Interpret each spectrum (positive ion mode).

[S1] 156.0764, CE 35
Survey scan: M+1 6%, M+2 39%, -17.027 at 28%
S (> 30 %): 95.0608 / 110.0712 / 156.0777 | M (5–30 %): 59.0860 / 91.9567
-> Losses from the precursor: CH2O2 to 110.0712. Assigned ions: 110.0712 C5H8N3+, 95.0608 C5H7N2+. Likely formula C6H9N3O2 ([M+H]+, ion C6H10N3O2+). tR 676 s.
Ranked candidates for C6H9N3O2 [M+H]+: histidine, NC(Cc1c[nH]cn1)C(=O)O 0.38; 3-Imidazolyl-alanine, NC(Cc1ncc[nH]1)C(=O)O 0.11; Cc1ncc(N)n1CC(=O)O (in silico) 0.05; something else 0.46

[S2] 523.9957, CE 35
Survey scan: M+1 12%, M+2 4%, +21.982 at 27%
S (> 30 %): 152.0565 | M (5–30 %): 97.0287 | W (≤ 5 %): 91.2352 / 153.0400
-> Peaks explained: 152.0565 C5H6N5O+, 97.0287 C5H5O2+. [M+H]+ of C10H16N5O14P3, probably Guanosine triphosphate, Nc1nc2c(ncn2C2OC(COP(=O)(O)OP(=O)(O)OP(=O)(O)O)C(O)C2O)c(=O)[nH]1. Class: Purine nucleotides. tR 682 s.
Ranked candidates for C10H16N5O14P3 [M+H]+: Guanosine triphosphate, Nc1nc2c(ncn2C2OC(COP(=O)(O)OP(=O)(O)OP(=O)(O)O)C(O)C2O)c(=O)[nH]1 0.71; something else 0.29

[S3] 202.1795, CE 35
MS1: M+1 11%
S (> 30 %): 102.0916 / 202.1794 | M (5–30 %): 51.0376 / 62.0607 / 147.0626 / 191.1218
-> [M+H]+ of C11H23NO2, probably 4-Hydroxy-1-(2-hydroxyethyl)-2,2,6,6-tetramethylpiperidine, CC1(C)CC(O)CC(C)(C)N1CCO. tR 723 s.
Ranked candidates for C11H23NO2 [M+H]+: 4-Hydroxy-1-(2-hydroxyethyl)-2,2,6,6-tetramethylpiperidine, CC1(C)CC(O)CC(C)(C)N1CCO 0.77; something else 0.23

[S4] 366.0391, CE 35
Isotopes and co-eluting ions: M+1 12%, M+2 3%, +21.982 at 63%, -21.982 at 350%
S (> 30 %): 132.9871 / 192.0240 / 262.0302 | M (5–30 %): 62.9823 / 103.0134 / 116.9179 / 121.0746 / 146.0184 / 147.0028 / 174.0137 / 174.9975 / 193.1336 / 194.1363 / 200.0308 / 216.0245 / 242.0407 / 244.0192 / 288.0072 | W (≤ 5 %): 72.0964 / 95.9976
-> Unassigned. tR 761 s.

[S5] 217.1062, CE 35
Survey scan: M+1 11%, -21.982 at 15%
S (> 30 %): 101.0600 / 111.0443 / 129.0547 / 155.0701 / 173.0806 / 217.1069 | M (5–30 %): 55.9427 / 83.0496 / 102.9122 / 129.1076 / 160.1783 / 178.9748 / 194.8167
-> Main product ions: 173.0806 C8H13O4+, 155.0701 C8H11O3+. Likely formula C10H16O5 ([M+H]+, ion C10H17O5+). tR 788 s.
Ranked candidates: Lactone G (AA-DEG), O=C1CCCCC(=O)OCCOCCO1 as [M+H]+ 0.30; bis(2-hydroxyethyl) hexanedioate, O=C(CCCCC(=O)OCCO)OCCO as [M+H-H2O]+ 0.17; something else 0.53

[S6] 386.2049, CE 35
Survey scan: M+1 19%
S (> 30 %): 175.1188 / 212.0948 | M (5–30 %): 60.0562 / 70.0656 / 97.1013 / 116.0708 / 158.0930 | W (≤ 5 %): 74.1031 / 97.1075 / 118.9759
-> Low-mass fragments fit 116.0708 C5H10NO2+, 97.1013 C7H13+, 70.0656 C4H8N+. tR 818 s.

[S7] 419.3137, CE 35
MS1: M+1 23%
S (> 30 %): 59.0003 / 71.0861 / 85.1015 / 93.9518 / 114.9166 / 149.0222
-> Composition C26H43O4+; not identified further. This scan alone may not settle the call. tR 841 s.

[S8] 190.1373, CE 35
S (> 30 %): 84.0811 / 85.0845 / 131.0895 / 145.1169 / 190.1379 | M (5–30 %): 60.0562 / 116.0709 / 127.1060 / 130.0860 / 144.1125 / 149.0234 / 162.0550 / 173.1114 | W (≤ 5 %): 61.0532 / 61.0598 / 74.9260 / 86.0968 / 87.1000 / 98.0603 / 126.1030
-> Losses from the precursor: NH3 to 173.1114, CH3NO to 145.1169. Composition C7H17N4O2+; not identified further. What was isolated is the M+1 isotope of that ion. tR 868 s.

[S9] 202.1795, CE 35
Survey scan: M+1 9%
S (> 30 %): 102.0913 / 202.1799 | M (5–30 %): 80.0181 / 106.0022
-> Likely formula C11H23NO2 ([M+H]+, ion C11H24NO2+). tR 882 s.
Ranked candidates for C11H23NO2 [M+H]+: 4-Hydroxy-1-(2-hydroxyethyl)-2,2,6,6-tetramethylpiperidine, CC1(C)CC(O)CC(C)(C)N1CCO 0.17; something else 0.83

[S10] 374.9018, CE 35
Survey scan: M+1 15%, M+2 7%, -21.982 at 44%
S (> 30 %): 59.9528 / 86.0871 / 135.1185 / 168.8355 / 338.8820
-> Reads as inorganic or metal-containing ion. tR 909 s.

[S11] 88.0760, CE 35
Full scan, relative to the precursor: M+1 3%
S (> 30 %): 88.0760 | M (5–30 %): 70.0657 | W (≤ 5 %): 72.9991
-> Losses from the precursor: H2O to 70.0657. Composition C4H10NO+; not identified further. tR 939 s.
Ranked candidates: Diethanolamine, OCCNCCO as [M+H-H2O]+ 0.28; 1,2-dimethylaziridin-2-ol, CN1CC1(C)O as [M+H]+ 0.05; 2-(1-Aziridinyl)ethanol, OCCN1CC1 as [M+H]+ 0.04; something else 0.63

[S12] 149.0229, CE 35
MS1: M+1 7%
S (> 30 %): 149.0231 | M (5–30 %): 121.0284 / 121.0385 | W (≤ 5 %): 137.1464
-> Losses from the precursor: CO to 121.0284. Best ion formula, uncertain: C8H5O3+. tR 972 s.

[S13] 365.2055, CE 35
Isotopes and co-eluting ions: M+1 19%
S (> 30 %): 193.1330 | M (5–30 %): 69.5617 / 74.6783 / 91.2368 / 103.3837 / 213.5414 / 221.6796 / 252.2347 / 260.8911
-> Best ion formula, uncertain: C19H29N2O5+. tR 973 s.

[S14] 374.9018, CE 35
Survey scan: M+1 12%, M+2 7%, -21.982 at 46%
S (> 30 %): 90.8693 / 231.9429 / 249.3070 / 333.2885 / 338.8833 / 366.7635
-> Reads as inorganic or metal-containing ion. tR 979 s.

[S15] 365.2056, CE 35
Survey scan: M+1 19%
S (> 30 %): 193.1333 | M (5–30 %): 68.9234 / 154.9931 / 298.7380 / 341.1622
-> Candidate ion formulas, none certain: C19H29N2O5+ (50% of fragment height). tR 1032 s.

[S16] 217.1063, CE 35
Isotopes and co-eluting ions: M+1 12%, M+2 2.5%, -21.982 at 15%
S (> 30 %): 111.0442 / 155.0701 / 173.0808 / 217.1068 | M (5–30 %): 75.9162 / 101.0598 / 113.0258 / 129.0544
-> Peaks explained: 173.0808 C8H13O4+, 155.0701 C8H11O3+, 129.0544 C6H9O3+, 111.0442 C6H7O2+, 101.0598 C5H9O2+. Likely formula C10H16O5 ([M+H]+, ion C10H17O5+). tR 1035 s.
Ranked candidates: Lactone G (AA-DEG), O=C1CCCCC(=O)OCCOCCO1 as [M+H]+ 0.30; bis(2-hydroxyethyl) hexanedioate, O=C(CCCCC(=O)OCCO)OCCO as [M+H-H2O]+ 0.17; something else 0.53

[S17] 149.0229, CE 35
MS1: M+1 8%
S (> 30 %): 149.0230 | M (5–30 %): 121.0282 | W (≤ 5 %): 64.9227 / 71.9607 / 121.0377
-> Losses from the precursor: CO to 121.0282. Best ion formula, uncertain: C8H5O3+. tR 1045 s.

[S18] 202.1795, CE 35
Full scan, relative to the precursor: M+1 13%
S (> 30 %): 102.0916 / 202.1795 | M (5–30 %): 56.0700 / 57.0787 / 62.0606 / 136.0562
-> Fragments: 102.0916 C5H12NO+, 62.0606 C2H8NO+. [M+H]+ of C11H23NO2, probably 4-Hydroxy-1-(2-hydroxyethyl)-2,2,6,6-tetramethylpiperidine, CC1(C)CC(O)CC(C)(C)N1CCO. tR 1121 s.
Ranked candidates for C11H23NO2 [M+H]+: 4-Hydroxy-1-(2-hydroxyethyl)-2,2,6,6-tetramethylpiperidine, CC1(C)CC(O)CC(C)(C)N1CCO 0.77; 1-(methoxymethyl)-2,2,6,6-tetramethylpiperidin-4-ol, COCN1C(C)(C)CC(O)CC1(C)C 0.04; something else 0.19

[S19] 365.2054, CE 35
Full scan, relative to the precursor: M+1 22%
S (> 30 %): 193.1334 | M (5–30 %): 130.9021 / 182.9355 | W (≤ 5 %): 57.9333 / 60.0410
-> Candidate ion formulas, none certain: C19H29N2O5+ (52% of fragment height). tR 1121 s.

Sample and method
Organism: Mus musculus
Instrument: Thermo Q Exactive Orbitrap
Preparation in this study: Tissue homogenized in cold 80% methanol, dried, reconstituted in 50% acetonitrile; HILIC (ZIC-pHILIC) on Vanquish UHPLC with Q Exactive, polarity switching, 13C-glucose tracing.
Genotype: wild type
Material: placenta
Method: HILIC, polarity switching, 13C-glucose tracing
Sample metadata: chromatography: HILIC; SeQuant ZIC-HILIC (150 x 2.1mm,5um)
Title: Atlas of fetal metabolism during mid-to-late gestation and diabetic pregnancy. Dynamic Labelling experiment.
